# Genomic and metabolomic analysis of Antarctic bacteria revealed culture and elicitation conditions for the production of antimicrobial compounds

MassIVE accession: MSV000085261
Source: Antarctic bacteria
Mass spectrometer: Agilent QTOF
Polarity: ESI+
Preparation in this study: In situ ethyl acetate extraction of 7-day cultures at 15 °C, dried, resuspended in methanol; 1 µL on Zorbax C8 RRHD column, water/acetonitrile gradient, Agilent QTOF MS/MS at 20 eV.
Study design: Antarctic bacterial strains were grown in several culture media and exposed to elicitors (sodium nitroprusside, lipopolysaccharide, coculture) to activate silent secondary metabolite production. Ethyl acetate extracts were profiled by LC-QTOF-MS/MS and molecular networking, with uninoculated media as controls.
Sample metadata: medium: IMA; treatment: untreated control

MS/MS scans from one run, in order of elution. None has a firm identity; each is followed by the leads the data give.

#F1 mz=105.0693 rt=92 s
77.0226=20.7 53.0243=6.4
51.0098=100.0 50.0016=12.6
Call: Best ion formula, uncertain: C8H9+. A better scan would help confirm this. Some main peaks are unassigned, so the spectrum may be mixed.

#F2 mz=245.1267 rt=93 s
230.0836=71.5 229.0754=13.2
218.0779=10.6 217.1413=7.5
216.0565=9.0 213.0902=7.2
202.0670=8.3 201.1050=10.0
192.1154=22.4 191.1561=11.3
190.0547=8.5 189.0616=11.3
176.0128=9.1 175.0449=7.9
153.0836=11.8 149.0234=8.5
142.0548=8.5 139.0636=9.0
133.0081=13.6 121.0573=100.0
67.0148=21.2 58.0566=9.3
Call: Best ion formula, uncertain: C14H17N2O2+. A better scan would help confirm this. Some main peaks are unassigned, so the spectrum may be mixed.

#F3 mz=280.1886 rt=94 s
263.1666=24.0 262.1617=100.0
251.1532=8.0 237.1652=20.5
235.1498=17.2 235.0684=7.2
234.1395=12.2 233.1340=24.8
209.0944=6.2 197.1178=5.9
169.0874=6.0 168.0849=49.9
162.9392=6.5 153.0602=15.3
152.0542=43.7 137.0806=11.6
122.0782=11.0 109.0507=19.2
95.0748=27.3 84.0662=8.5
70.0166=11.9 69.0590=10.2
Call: Ion formula C16H26NO3+; adduct and structure open. A better scan would help confirm this.

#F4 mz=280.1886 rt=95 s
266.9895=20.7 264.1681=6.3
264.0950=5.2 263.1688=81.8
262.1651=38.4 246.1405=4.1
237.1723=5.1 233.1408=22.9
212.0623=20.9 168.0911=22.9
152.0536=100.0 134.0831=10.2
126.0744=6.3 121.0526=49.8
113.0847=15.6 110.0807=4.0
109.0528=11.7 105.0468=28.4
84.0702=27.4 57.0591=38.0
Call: Ion formula C16H26NO3+; adduct and structure open. A better scan would help confirm this.

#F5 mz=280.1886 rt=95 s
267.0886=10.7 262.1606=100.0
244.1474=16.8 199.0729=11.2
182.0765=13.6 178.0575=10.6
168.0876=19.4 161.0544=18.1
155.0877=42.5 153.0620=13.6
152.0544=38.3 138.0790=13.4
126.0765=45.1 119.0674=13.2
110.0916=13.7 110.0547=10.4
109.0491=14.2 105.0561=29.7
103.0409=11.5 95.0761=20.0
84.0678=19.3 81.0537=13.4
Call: Ion formula C16H26NO3+; adduct and structure open. A better scan would help confirm this. Some main peaks are unassigned, so the spectrum may be mixed.

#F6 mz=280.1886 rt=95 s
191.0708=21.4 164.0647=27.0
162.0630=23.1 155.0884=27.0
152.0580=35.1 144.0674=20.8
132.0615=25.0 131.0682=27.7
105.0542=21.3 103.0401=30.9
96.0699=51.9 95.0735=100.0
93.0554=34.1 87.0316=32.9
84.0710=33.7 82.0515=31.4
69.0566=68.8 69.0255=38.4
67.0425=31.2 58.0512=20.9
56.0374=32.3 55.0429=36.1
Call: Ion formula C16H26NO3+; adduct and structure open. A better scan would help confirm this. Some main peaks are unassigned, so the spectrum may be mixed.

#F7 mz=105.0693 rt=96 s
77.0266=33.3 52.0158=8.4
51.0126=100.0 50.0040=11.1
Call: Best ion formula, uncertain: C8H9+. A better scan would help confirm this. Some main peaks are unassigned, so the spectrum may be mixed.

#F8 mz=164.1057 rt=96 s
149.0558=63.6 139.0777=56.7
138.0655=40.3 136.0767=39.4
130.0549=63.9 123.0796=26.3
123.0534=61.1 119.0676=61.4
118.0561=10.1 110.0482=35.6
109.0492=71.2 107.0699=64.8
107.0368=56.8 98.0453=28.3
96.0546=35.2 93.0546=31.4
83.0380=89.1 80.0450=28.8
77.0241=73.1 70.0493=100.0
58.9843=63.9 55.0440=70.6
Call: Best ion formula, uncertain: C10H14NO+. A better scan would help confirm this.

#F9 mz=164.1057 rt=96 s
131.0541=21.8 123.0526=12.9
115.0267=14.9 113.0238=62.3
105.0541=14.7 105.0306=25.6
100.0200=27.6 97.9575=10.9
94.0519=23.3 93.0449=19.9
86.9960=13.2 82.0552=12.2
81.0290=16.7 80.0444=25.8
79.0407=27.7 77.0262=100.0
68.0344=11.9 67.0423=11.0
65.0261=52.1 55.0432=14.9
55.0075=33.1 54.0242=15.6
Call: Best ion formula, uncertain: C10H14NO+. Some main peaks are unassigned, so the spectrum may be mixed.

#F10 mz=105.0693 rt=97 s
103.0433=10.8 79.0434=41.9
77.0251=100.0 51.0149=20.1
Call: Best ion formula, uncertain: C8H9+. A better scan would help confirm this. Some main peaks are unassigned, so the spectrum may be mixed.

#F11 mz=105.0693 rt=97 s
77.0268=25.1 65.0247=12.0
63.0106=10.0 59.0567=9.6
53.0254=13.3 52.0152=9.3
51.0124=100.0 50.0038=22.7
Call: Best ion formula, uncertain: C8H9+. Some main peaks are unassigned, so the spectrum may be mixed.

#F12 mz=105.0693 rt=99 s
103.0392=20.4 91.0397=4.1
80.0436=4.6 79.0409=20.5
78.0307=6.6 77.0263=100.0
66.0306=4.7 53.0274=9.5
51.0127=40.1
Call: Best ion formula, uncertain: C8H9+. A better scan would help confirm this. Some main peaks are unassigned, so the spectrum may be mixed.

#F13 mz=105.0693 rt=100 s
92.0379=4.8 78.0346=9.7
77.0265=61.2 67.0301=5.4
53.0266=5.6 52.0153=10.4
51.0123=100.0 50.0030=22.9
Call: Best ion formula, uncertain: C8H9+. A better scan would help confirm this. Some main peaks are unassigned, so the spectrum may be mixed.

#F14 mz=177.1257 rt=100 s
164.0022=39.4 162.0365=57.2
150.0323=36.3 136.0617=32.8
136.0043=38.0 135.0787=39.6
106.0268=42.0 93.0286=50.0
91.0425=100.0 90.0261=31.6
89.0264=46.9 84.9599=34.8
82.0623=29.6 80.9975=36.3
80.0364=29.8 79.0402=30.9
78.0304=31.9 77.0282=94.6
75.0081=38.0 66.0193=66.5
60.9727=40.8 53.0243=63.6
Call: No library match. Formula: undetermined. Losses from the precursor: C3H6 to 135.0787. Fragments with one fitting formula: 75.0081 C2H3O3+.

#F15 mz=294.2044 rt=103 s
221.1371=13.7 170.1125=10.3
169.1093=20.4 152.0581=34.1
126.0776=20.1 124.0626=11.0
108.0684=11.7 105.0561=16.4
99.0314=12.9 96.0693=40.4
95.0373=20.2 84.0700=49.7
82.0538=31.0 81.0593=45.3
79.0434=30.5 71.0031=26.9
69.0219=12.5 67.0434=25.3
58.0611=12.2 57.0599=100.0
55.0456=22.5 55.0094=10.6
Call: Best ion formula, uncertain: C17H28NO3+. A better scan would help confirm this. Some main peaks are unassigned, so the spectrum may be mixed.

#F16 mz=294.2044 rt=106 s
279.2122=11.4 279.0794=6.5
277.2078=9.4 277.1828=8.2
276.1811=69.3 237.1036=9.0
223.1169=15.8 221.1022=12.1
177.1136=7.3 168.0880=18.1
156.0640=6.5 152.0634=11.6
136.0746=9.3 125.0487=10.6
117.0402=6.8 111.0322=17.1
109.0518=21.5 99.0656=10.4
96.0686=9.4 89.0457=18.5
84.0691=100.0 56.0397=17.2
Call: Best ion formula, uncertain: C17H28NO3+. A better scan would help confirm this.

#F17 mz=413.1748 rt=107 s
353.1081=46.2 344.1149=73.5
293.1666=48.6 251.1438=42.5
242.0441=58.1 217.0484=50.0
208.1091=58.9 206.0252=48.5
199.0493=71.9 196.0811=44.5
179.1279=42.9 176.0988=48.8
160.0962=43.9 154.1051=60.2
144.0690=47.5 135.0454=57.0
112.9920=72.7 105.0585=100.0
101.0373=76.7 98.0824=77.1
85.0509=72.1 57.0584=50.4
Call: Ion formula C18H30NaO9+; adduct and structure open. A better scan would help confirm this. Some main peaks are unassigned, so the spectrum may be mixed.

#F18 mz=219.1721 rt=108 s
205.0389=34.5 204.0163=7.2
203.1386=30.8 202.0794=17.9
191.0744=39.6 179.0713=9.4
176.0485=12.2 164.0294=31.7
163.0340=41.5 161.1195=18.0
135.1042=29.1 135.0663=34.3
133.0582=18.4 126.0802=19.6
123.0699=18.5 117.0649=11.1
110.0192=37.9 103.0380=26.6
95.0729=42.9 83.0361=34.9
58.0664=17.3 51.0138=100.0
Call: Best ion formula, uncertain: C15H23O+. A better scan would help confirm this.

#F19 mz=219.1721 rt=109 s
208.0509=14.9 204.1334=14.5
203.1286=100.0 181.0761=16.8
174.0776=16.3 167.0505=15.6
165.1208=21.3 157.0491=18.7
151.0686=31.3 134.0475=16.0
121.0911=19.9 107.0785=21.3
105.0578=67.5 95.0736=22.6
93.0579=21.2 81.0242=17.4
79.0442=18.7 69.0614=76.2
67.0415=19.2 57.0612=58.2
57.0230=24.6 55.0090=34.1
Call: Best ion formula, uncertain: C15H23O+. A better scan would help confirm this. Some main peaks are unassigned, so the spectrum may be mixed.

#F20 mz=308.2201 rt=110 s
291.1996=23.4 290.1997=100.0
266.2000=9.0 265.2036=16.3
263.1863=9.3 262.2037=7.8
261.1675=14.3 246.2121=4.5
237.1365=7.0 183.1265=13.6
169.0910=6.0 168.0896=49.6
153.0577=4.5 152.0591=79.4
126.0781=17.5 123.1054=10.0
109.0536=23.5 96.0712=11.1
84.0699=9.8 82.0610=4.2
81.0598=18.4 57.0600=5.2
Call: Ion formula C18H30NO3+; adduct and structure open. A better scan would help confirm this. Some main peaks are unassigned, so the spectrum may be mixed.

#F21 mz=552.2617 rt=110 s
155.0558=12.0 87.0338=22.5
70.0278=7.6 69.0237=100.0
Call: Ion formula C24H42NO13+; adduct and structure open. A better scan would help confirm this. Some main peaks are unassigned, so the spectrum may be mixed.

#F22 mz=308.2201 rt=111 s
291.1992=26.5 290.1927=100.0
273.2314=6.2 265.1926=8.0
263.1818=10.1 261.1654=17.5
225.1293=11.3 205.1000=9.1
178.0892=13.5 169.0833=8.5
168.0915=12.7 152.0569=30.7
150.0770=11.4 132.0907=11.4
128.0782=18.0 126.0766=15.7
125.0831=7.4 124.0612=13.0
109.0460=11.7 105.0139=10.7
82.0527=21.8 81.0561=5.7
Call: Best ion formula, uncertain: C18H30NO3+. A better scan would help confirm this.
